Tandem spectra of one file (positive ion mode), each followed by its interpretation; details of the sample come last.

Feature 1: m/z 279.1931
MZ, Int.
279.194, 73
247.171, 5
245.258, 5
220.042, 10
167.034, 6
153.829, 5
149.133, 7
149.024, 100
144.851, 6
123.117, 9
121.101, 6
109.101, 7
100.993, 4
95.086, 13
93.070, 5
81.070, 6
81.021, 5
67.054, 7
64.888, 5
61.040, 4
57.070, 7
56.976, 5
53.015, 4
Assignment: Composition C15H28NaO3+; not identified further. This ion alone may not settle the call. RT = 23.5 min

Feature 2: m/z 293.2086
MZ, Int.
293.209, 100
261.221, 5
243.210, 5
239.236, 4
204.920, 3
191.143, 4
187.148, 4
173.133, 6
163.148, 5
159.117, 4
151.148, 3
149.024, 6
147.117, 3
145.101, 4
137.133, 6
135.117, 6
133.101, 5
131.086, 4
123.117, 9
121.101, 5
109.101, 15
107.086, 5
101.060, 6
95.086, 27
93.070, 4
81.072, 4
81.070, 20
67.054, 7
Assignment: C16H30NaO3+; most likely C16H30O3 as [M+Na]+. No structure assigned. This ion alone may not settle the call. RT = 23.5 min.
Peaks:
293.209 C16H30NaO3+ precursor
191.143 C13H19O+ loss of C3H11NaO2
187.148 C14H19+ loss of C2H11NaO3
173.133 C13H17+ loss of C3H13NaO3
163.148 C12H19+ loss of C4H11NaO3
159.117 C12H15+ loss of C4H15NaO3
151.148 C11H19+ loss of C5H11NaO3
147.117 C11H15+ loss of C5H15NaO3
145.101 C11H13+ loss of C5H17NaO3
137.133 C10H17+ loss of C6H13NaO3
135.117 C10H15+ loss of C6H15NaO3
133.101 C10H13+ loss of C6H17NaO3
131.086 C10H11+ loss of C6H19NaO3
123.117 C9H15+ loss of C7H15NaO3
121.101 C9H13+ loss of C7H17NaO3
109.101 C8H13+ loss of C8H17NaO3
107.086 C8H11+ loss of C8H19NaO3
101.060 C5H9O2+ loss of C11H21NaO
95.086 C7H11+ loss of C9H19NaO3
93.070 C7H9+
81.070 C6H9+
67.054 C5H7+

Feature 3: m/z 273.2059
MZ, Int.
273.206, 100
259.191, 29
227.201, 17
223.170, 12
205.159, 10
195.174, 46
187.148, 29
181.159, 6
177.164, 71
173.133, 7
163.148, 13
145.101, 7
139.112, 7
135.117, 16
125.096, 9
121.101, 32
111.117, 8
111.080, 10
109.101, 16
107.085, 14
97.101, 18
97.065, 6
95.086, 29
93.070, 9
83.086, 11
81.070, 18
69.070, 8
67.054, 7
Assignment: [M+H]+ of C15H28O4; a weak lead is 14-methoxy-14-oxotetradecanoic acid, COC(=O)CCCCCCCCCCCCC(=O)O or something close to it. Class: Fatty Acyls. RT = 23.6 min.
Ranked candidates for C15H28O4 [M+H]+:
14-methoxy-14-oxotetradecanoic acid, COC(=O)CCCCCCCCCCCCC(=O)O, p=0.25
Pentadecanedioic acid, O=C(O)CCCCCCCCCCCCCC(=O)O, p=0.06
not listed, p=0.69
Peaks:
273.206 C15H29O4+ precursor
259.191 C14H27O4+ loss of CH2
227.201 C14H27O2+ loss of CH2O2
223.170 C14H23O2+ loss of CH6O2
205.159 C14H21O+ loss of CH8O3
195.174 C13H23O+ loss of C2H6O3
187.148 C14H19+ loss of CH10O4
181.159 C12H21O+ loss of C3H8O3
177.164 C13H21+ loss of C2H8O4
173.133 C13H17+ loss of C2H12O4
163.148 C12H19+ loss of C3H10O4
145.101 C11H13+ loss of C4H16O4
139.112 C9H15O+ loss of C6H14O3
135.117 C10H15+ loss of C5H14O4
125.096 C8H13O+ loss of C7H16O3
121.101 C9H13+ loss of C6H16O4
111.117 C8H15+ loss of C7H14O4
111.080 C7H11O+ loss of C8H18O3
109.101 C8H13+ loss of C7H16O4
107.085 C8H11+ loss of C7H18O4
97.101 C7H13+ loss of C8H16O4
97.065 C6H9O+ loss of C9H20O3
95.086 C7H11+ loss of C8H18O4
93.070 C7H9+ loss of C8H20O4
83.086 C6H11+ loss of C9H18O4
81.070 C6H9+ loss of C9H20O4
69.070 C5H9+
67.054 C5H7+

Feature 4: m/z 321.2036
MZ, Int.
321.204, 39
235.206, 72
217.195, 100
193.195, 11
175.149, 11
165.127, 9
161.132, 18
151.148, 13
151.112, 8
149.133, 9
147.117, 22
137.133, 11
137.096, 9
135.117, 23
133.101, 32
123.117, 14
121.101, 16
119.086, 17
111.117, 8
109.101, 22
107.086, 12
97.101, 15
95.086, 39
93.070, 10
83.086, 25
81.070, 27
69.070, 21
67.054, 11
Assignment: By mass alone: 165.127 C11H17O+, 151.148 C11H19+, 151.112 C10H15O+, 149.133 C11H17+, 137.133 C10H17+, 137.096 C9H13O+, 135.117 C10H15+, 123.117 C9H15+, 121.101 C9H13+, 119.086 C9H11+, 111.117 C8H15+, 109.101 C8H13+, 107.086 C8H11+, 97.101 C7H13+, 95.086 C7H11+, 93.070 C7H9+, 83.086 C6H11+, 81.070 C6H9+, 69.070 C5H9+, 67.054 C5H7+. Ranked ion formulas (unconfirmed): C17H30NaO4+ (100% of fragment height). RT = 23.6 min

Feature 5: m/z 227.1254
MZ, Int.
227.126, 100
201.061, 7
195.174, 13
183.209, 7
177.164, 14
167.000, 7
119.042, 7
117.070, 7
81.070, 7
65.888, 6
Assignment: Best ion formula, uncertain: C10H20NaO4+. This scan alone may not settle the call. RT = 23.6 min

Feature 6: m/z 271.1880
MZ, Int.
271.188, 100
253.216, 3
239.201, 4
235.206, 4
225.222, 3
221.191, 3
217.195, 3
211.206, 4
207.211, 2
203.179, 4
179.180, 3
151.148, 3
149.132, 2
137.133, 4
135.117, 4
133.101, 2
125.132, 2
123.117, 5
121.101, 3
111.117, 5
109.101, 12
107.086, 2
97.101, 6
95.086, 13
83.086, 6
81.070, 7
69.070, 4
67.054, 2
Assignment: C13H28NaO4+; most likely C13H28O4 as [M+Na]+. No structure assigned. This ion alone may not settle the call. RT = 23.7 min.
Peaks:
271.188 C13H28NaO4+ precursor
179.180 C13H23+ loss of H5NaO4
151.148 C11H19+ loss of C2H9NaO4
149.132 C11H17+ loss of C2H11NaO4
137.133 C10H17+ loss of C3H11NaO4
135.117 C10H15+ loss of C3H13NaO4
133.101 C10H13+ loss of C3H15NaO4
125.132 C9H17+ loss of C4H11NaO4
123.117 C9H15+ loss of C4H13NaO4
121.101 C9H13+ loss of C4H15NaO4
111.117 C8H15+ loss of C5H13NaO4
109.101 C8H13+ loss of C5H15NaO4
107.086 C8H11+ loss of C5H17NaO4
97.101 C7H13+ loss of C6H15NaO4
95.086 C7H11+ loss of C6H17NaO4
83.086 C6H11+ loss of C7H17NaO4
81.070 C6H9+ loss of C7H19NaO4
69.070 C5H9+
67.054 C5H7+

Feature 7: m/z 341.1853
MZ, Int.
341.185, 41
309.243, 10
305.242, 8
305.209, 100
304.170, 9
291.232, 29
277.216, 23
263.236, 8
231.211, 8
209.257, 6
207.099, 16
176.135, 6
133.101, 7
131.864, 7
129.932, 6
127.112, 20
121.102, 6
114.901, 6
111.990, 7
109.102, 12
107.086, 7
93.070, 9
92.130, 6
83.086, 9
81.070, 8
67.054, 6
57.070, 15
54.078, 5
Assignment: Losses from the precursor: HCl to 305.209. By mass alone: 133.101 C10H13+, 127.112 C8H15O+, 121.102 C9H13+, 109.102 C8H13+, 107.086 C8H11+, 93.070 C7H9+, 83.086 C6H11+, 81.070 C6H9+, 67.054 C5H7+, 57.070 C4H9+. RT = 23.7 min

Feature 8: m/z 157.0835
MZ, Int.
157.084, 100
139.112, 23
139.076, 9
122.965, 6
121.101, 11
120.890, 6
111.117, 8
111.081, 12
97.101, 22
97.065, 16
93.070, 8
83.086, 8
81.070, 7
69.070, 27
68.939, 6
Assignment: C6H14NaO3+; most likely C6H14O3 as [M+Na]+. No structure assigned. RT = 23.9 min

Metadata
Listed for the study as a whole: Synechococcus, environmental samples
Acquired on: Q Exactive HF
Preparation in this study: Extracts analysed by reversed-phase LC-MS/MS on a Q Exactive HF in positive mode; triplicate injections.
Method: positive mode LC-MS/MS, Q Exactive HF
Dataset: DOM Interlab-LCMS 2021 - Lab24
Keywords: InterLab Study, DOM
